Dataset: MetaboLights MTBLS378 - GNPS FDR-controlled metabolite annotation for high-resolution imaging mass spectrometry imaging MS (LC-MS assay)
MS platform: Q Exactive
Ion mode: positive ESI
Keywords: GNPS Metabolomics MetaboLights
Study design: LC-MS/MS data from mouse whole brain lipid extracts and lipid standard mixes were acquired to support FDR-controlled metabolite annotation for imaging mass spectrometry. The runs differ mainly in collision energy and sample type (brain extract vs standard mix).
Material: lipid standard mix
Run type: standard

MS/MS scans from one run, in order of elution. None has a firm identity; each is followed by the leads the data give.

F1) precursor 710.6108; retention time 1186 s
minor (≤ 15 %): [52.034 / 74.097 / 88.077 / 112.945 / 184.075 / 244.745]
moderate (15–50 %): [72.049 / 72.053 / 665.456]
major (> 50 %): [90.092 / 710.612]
Low-mass fragments fit 90.092 C4H12NO+, 74.097 C4H12N+.

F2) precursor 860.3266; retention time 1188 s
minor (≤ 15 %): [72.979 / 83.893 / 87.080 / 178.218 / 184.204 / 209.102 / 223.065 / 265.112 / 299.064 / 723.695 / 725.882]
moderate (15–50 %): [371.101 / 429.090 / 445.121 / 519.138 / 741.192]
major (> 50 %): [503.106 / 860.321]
Likely siloxane background ion. This scan alone may not settle the call.

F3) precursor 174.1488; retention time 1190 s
minor (≤ 15 %): [61.984 / 72.045 [C3H6NO+] / 87.039 / 100.937 / 113.931 / 120.159 / 132.102 [C6H14NO2+] / 132.963 / 174.149 [precursor]]
moderate (15–50 %): [70.990 / 72.082 [C4H10N+]]
major (> 50 %): [70.994 / 114.092 [C6H12NO+]]
Tentative composition C9H20NO2+. This scan alone may not settle the call.

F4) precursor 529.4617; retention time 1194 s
minor (≤ 15 %): [71.041 / 71.045 / 221.117 [C13H17O3+] / 277.180 [C17H25O3+] / 284.718 / 287.857 / 473.399 [C31H53O3+] / 499.704]
moderate (15–50 %): [259.169 [C17H23O2+]]
major (> 50 %): [529.462 [precursor]]
Tentative composition C35H61O3+. This scan alone may not settle the call.
Candidates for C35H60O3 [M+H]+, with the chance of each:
0.29 CCCCCCCCCCCCCCCCCCOC(=O)C=Cc1cc(C(C)(C)C)c(O)c(C(C)(C)C)c1
0.71 none of these

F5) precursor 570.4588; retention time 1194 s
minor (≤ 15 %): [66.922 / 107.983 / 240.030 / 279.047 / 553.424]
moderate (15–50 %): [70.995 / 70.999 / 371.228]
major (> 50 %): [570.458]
Tentative composition C29H64NO9+. This scan alone may not settle the call.

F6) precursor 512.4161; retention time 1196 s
minor (≤ 15 %): [53.951 / 103.995 / 131.153 / 203.792 / 228.006 / 339.951 / 425.997 / 475.454 / 481.263 / 495.388 [C26H55O8+]]
moderate (15–50 %): [327.203 [C14H31O8+]]
major (> 50 %): [512.417 [precursor]]
Ion C26H58NO8+, likely [M+NH4]+ of C26H54O8; structure open. Likely class: Organooxygen compounds. This scan alone may not settle the call.
Candidates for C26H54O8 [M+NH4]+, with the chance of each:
0.34 Dodecylheptaglycol, CCCCCCCCCCCCOCCOCCOCCOCCOCCOCCOCCO
0.66 none of these

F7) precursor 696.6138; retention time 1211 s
minor (≤ 15 %): [56.999 / 64.067 / 106.938 / 136.934 / 173.155 / 181.898 / 204.060 / 306.820 / 363.152 / 463.913]
moderate (15–50 %): [319.263 [C21H35O2+] / 379.321 [C24H43O3+]]
major (> 50 %): [337.274 [C21H37O3+] / 661.575 [C42H77O5+]]
Tentative composition C42H82NO6+. This scan alone may not settle the call.

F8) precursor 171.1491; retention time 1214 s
minor (≤ 15 %): [55.055 [C4H7+] / 57.071 [C4H9+] / 69.071 [C5H9+] / 70.066 [C4H8N+] / 72.045 [C3H6NO+] / 72.081 [C4H10N+] / 83.086 [C6H11+] / 85.077 [C4H9N2+] / 95.106 / 97.065 [C6H9O+] / 100.076 [C5H10NO+] / 107.086 [C8H11+] / 111.082 [C7H11O+] / 125.097 / 128.107 [C7H14NO+] / 166.950 / 166.964]
moderate (15–50 %): [89.071 [C3H9N2O+] / 100.113 [C6H14N+] / 111.092 [C6H11N2+] / 154.134]
major (> 50 %): [113.108 [C6H13N2+] / 171.150 [precursor]]
Ion C9H19N2O+, likely [M+H]+ of C9H18N2O; structure open.

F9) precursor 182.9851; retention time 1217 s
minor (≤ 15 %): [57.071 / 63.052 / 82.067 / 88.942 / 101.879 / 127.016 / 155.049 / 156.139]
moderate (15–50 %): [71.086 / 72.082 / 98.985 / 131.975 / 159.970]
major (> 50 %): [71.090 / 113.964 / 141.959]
Unassigned.

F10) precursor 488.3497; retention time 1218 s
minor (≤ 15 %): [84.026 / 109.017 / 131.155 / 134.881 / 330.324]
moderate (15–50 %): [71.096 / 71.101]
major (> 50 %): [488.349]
Tentative composition C26H51NO5P+. This scan alone may not settle the call.

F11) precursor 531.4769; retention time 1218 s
minor (≤ 15 %): [71.049 [C4H7O+] / 441.771]
moderate (15–50 %): [71.053 / 149.060 [C9H9O2+] / 167.070 [C9H11O3+] / 475.415 [C31H55O3+]]
major (> 50 %): [419.352 [C27H47O3+]]
Likely Irganox 1076, CCCCCCCCCCCCCCCCCCOC(=O)CCc1cc(C(C)(C)C)c(O)c(C(C)(C)C)c1 or a close isomer (C35H62O3, [M+H]+). Likely class: Fatty Acyls.
Candidates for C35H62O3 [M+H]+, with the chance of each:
0.46 Irganox 1076, CCCCCCCCCCCCCCCCCCOC(=O)CCc1cc(C(C)(C)C)c(O)c(C(C)(C)C)c1
0.54 none of these

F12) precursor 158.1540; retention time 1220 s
minor (≤ 15 %): [57.071 [C4H9+] / 58.066 / 71.008 / 71.050 / 72.082 [C4H10N+] / 87.056 / 114.092 [C6H12NO+] / 116.071 / 140.107]
moderate (15–50 %): [102.092 [C5H12NO+]]
major (> 50 %): [158.154 [precursor]]
Ion C9H20NO+, likely [M+H]+ of C9H19NO; structure open. This scan alone may not settle the call.
Candidates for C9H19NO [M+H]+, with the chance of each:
0.30 N,N-dibutylformamide, CCCCN(C=O)CCCC
0.05 N-tert-butyl-2,2-dimethylpropanamide, CC(C)(C)NC(=O)C(C)(C)C
0.03 N-butyl-N-(2-methylpropyl)formamide, CCCCN(C=O)CC(C)C
0.62 none of these

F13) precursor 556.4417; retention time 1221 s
minor (≤ 15 %): [135.948 / 256.021 / 320.297 / 401.238 / 451.228 / 539.418 [C28H59O9+]]
moderate (15–50 %): [371.229 [C16H35O9+]]
major (> 50 %): [556.444 [precursor]]
Tentative composition C28H62NO9+. This scan alone may not settle the call.
Candidates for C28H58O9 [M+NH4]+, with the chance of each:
0.46 Octaethylene glycol monododecyl ether, CCCCCCCCCCCCOCCOCCOCCOCCOCCOCCOCCOCCO
0.54 none of these

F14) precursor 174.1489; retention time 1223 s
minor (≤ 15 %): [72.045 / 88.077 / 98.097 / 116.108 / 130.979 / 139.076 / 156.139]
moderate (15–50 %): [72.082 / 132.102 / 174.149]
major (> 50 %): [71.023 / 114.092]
Losses from the precursor: C3H6 to 132.102. Low-mass fragments fit 156.139 C9H18NO+, 132.102 C6H14NO2+, 116.108 C6H14NO+, 114.092 C6H12NO+, 98.097 C6H12N+.

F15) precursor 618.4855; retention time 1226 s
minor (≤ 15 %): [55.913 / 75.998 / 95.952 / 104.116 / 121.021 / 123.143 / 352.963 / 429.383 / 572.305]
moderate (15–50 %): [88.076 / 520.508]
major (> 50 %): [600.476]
Losses from the precursor: H3PO4 to 520.508. Low-mass fragments fit 88.076 C4H10NO+.
